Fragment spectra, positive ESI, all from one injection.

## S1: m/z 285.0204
108.0453/0.93 C6H6NO+
110.0624/0.07
120.0590/0.04
130.0173/0.22 C4H5ClN3+ (*Nc1ccc(Cl)nn1)
156.0114/1.00 C6H6NO2S+ (*S(=O)(=O)c1ccc(N)cc1)
157.0141/0.10
275.1464/0.05
Likely Sulfachloropyridazine, Nc1ccc(S(=O)(=O)Nc2ccc(Cl)nn2)cc1 (C10H9ClN4O2S, [M+H]+). Class: Benzene and substituted derivatives. It comes off at 2.9 min.
Structure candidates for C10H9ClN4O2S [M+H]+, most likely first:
Sulfachloropyridazine, Nc1ccc(S(=O)(=O)Nc2ccc(Cl)nn2)cc1: 0.88
Sulfaclozine, Nc1ccc(S(=O)(=O)Nc2cncc(Cl)n2)cc1: 0.04
other: 0.08

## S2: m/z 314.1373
114.0739/0.06
145.0459/0.07
185.1119/0.04
187.1093/0.06
201.1107/0.06
202.1185/0.06
212.0990/0.10
213.1139/0.08
220.1374/0.04
230.0701/0.04
230.1437/0.05
234.8868/0.05
245.1495/0.04
255.2537/0.04
268.0959/1.00 C16H14NO3+ (loss of C2H6O)
269.1047/0.14 C16H15NO3+•
286.1050/0.63
288.1155/0.05
312.3200/0.06
Likely Coumarin 314, CCOC(=O)c1cc2cc3c4c(c2oc1=O)CCCN4CCC3 (C18H19NO4, [M+H]+). Class: Coumarins and derivatives. It comes off at 5.7 min.
Structure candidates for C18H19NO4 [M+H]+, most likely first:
Coumarin 314, CCOC(=O)c1cc2cc3c4c(c2oc1=O)CCCN4CCC3: 0.84
other: 0.16

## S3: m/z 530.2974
120.0856/0.04
127.0884/0.29
155.0827/0.56 C7H11N2O2+
156.0848/0.06
217.1306/0.06 C8H17N4O3+
229.1563/1.00 C11H21N2O3+
230.1598/0.23
284.1393/0.08 C16H18N3O2+
[M+H]+ of C27H39N5O6; a weak lead is CCC(C)C(NC(=O)C1CCCN1C(=O)C(Cc1ccccc1)NC(=O)C1CCCN1C(=O)CN)C(=O)O or something close to it. Class: Polypeptides. This scan alone may not settle the call. It comes off at 3.5 min.
Structure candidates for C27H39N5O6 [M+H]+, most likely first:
CCC(C)C(NC(=O)C1CCCN1C(=O)C(Cc1ccccc1)NC(=O)C1CCCN1C(=O)CN)C(=O)O: 0.16
CC(C)CC(NC(=O)C1CCCN1C(=O)C(Cc1ccccc1)NC(=O)C1CCCN1C(=O)CN)C(=O)O: 0.10
other: 0.74

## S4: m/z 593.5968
309.3257/0.17 C20H41N2+
310.3097/1.00 C20H40NO+
311.3130/0.22
327.3359/0.21 C20H43N2O+
328.3389/0.05
Likely CCCCCCCCCCCCCCCCCC(=O)NCCNC(=O)CCCCCCCCCCCCCCCCC or a close isomer (C38H76N2O2, [M+H]+). Class: Fatty Acyls. It comes off at 9.5 min.
Structure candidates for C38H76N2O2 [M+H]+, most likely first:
CCCCCCCCCCCCCCCCCC(=O)NCCNC(=O)CCCCCCCCCCCCCCCCC: 0.75
other: 0.25

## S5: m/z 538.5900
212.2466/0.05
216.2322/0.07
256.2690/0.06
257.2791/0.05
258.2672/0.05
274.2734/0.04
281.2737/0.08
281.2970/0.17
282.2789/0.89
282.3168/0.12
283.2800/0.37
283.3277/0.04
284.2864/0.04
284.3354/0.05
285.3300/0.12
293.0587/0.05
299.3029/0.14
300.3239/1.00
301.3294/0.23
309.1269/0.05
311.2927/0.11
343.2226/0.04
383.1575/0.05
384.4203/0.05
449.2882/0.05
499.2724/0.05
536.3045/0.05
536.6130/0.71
Composition C36H76NO+; not identified further. This scan alone may not settle the call. It comes off at 10.9 min.

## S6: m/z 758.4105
140.0675/0.05
171.1169/0.06 C13H15+
199.1081/0.16 C9H15N2O3+
217.1317/0.22
227.1020/0.29
229.1189/0.13
230.1210/0.04
245.1265/0.13
247.1302/0.08
268.1754/0.07 C11H26NO6+
344.1805/1.00
345.1830/0.15
415.2239/0.05
471.2221/0.06
491.2452/0.09
588.2969/0.20
622.0214/0.05
Likely formula C37H55N7O10 ([M+H]+, ion C37H56N7O10+). Class: Carboxylic acids and derivatives. It comes off at 3.5 min.
Structure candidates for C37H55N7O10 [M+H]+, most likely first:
CC(NC(=O)C(N)C(C)C)C(=O)N1CCCC1C(=O)NC(Cc1ccccc1)C(=O)N1CCCC1C(=O)NC(CCC(=O)O)C(=O)NC(C(=O)O)C(C)C (in silico): 0.22
other: 0.78

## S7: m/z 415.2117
104.0597/0.09
115.0616/0.08
119.0861/1.00 C9H11+
120.0897/0.24
135.0818/0.11
157.0368/0.05
170.9846/0.06
215.0218/0.06
253.1134/0.06
282.1507/0.06
313.2041/0.10
331.2188/0.18
334.0868/0.08
335.0390/0.07
337.2064/0.13
340.1528/0.08
345.0715/0.07
353.3732/0.06
355.2208/0.05
367.2078/0.08
395.2370/0.08
Ion formula probably C24H31O6+. It comes off at 5.4 min.
Structure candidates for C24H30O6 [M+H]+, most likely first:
Austinoneol, C=C1C2(C)CC3=C(C)C4(C=CC(=O)OC4(C)C)CCC3(C)C1(C(=O)OC)C(=O)C2O: 0.18
Dimethyldibenzylidene sorbitol, Cc1ccc(C2OC3COC(c4ccc(C)c(C)c4)OC3C(C(O)CO)O2)cc1C: 0.04
other: 0.78

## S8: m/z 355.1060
110.9994/0.08
124.0164/0.08
156.0141/0.30
159.0650/0.07 C7H11O4+
160.0866/0.09 C9H10N3+
161.0631/0.07 C7H13O2S+
168.0778/0.17 C7H10N3O2+
171.0546/0.10
186.0648/0.28 C7H10N2O4+•
187.0730/0.41
199.1043/0.07
200.0813/0.13 C11H10N3O+
201.0806/0.09 C7H13N4OS+
210.0666/0.09 C12H8N3O+
212.0737/0.08 C10H14NO2S+
225.0780/0.10 C12H9N4O+
227.0860/0.10 C10H15N2O2S+
229.0748/0.13 C8H13N4O2S+
242.0872/0.17
243.0892/0.56 C12H11N4O2+
244.0967/0.74 C12H12N4O2+•
245.0990/0.08
247.0883/0.09
248.0331/0.08 C7H10N3O5S+
257.1020/0.39 C10H15N3O5+•
259.1176/0.90 C10H17N3O5+•
305.0723/1.00 C13H13N4O3S+ (loss of CH6O2)
307.0705/0.07
Likely formula C14H18N4O5S ([M+H]+, ion C14H19N4O5S+). This scan alone may not settle the call. It comes off at 4.1 min.

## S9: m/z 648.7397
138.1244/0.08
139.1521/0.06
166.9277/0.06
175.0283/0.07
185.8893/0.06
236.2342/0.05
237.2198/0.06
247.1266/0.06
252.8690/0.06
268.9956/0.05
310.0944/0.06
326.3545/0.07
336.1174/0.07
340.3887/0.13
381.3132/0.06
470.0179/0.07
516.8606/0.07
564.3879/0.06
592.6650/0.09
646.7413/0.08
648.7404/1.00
Ion formula probably C45H94N+. This scan alone may not settle the call. It comes off at 8.8 min.

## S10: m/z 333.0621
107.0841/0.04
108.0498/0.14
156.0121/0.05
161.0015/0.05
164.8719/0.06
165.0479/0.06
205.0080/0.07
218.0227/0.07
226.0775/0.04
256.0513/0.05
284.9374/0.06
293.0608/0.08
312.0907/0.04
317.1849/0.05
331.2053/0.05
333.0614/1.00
Composition C12H14N4NaO4S+; not identified further. This ion alone may not settle the call. It comes off at 3.7 min.

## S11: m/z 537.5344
281.2945/0.13 C18H37N2+
282.2781/1.00 C18H36NO+
283.2818/0.20
299.3046/0.13 C18H39N2O+
[M+H]+ of C34H68N2O2; a weak lead is N-[2-(hexadecanoylamino)ethyl]hexadecanamide, CCCCCCCCCCCCCCCC(=O)NCCNC(=O)CCCCCCCCCCCCCCC or something close to it. Class: Fatty Acyls. It comes off at 10.4 min.
Structure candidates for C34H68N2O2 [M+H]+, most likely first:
N-[2-(hexadecanoylamino)ethyl]hexadecanamide, CCCCCCCCCCCCCCCC(=O)NCCNC(=O)CCCCCCCCCCCCCCC: 0.68
other: 0.32

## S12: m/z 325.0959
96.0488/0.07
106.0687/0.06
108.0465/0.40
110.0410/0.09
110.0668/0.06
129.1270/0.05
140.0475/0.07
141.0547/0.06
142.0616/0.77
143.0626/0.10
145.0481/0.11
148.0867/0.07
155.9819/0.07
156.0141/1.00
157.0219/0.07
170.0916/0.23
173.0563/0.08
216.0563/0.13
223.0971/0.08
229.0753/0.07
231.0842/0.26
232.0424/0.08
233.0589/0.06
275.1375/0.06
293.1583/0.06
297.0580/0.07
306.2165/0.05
Likely formula C13H16N4O4S ([M+H]+, ion C13H17N4O4S+). It comes off at 4.1 min.

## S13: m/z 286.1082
133.0997/0.04
168.9924/0.04
169.0125/0.04
169.0877/0.05
176.0674/0.04
184.1106/0.08
202.1094/0.05
212.1046/0.19
213.1184/0.04
226.2014/0.04
228.1242/0.05
268.0960/1.00 C16H14NO3+ (loss of H2O)
269.1082/0.12
286.1096/0.32 C16H16NO4+ (precursor)
Likely Coumarin 343, O=C(O)c1cc2cc3c4c(c2oc1=O)CCCN4CCC3 (C16H15NO4, [M+H]+). It comes off at 4.7 min.
Structure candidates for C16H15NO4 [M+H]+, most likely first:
Coumarin 343, O=C(O)c1cc2cc3c4c(c2oc1=O)CCCN4CCC3: 0.72
other: 0.28

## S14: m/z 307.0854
95.0638/0.08
96.0697/0.06
108.0478/0.08 C3H10NOS+
109.0486/0.04
120.0456/0.31 C7H6NO+ (*c1ccc(NC=O)cc1)
121.0487/0.05
123.0814/0.17 C8H11O+
124.0873/0.46 C6H10N3+ (*Nc1nc(C)cc(C)n1)
125.0746/0.07
136.0404/0.18 C7H6NO2+
138.0555/0.08 C7H8NO2+
148.0544/0.13 C4H10N3OS+
160.9953/0.04
184.0067/0.57 C7H6NO3S+ (*S(=O)(=O)c1ccc(NC=O)cc1)
186.0351/0.09
204.0434/1.00
205.0411/0.06
206.0412/0.06
212.1076/0.08
213.1136/0.19 C12H13N4+ (loss of CH2O3S)
241.1080/0.42 C13H13N4O+ (loss of H2O2S)
242.1090/0.12
307.0866/0.84 C13H15N4O3S+ (precursor)
Likely Cc1cc(C)nc(NS(=O)(=O)c2ccc(NC=O)cc2)n1 (C13H14N4O3S, [M+H]+). Class: Benzene and substituted derivatives. It comes off at 2.5 min.
Structure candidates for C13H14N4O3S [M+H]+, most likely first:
Cc1cc(C)nc(NS(=O)(=O)c2ccc(NC=O)cc2)n1: 0.71
other: 0.29

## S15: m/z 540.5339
102.0947/0.06
256.2635/1.00 C16H34NO+
257.2663/0.16
274.2776/0.10
282.2760/0.25
283.2628/0.66 C18H35O2+
284.2941/0.84 C18H38NO+
285.2961/0.19
299.3084/0.06
301.3298/0.04
302.3018/0.07
311.2947/0.93 C20H39O2+
312.2977/0.10
537.6161/0.46
538.6198/0.16
540.5349/0.78 C34H70NO3+ (precursor)
Ion formula probably C34H70NO3+. The call may need more than this one scan. It comes off at 8.5 min.

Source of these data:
MS platform: maXis
Sample metadata: method: C18 reverse phase, ESI positive, maXis Q-TOF; run type: standard
Study: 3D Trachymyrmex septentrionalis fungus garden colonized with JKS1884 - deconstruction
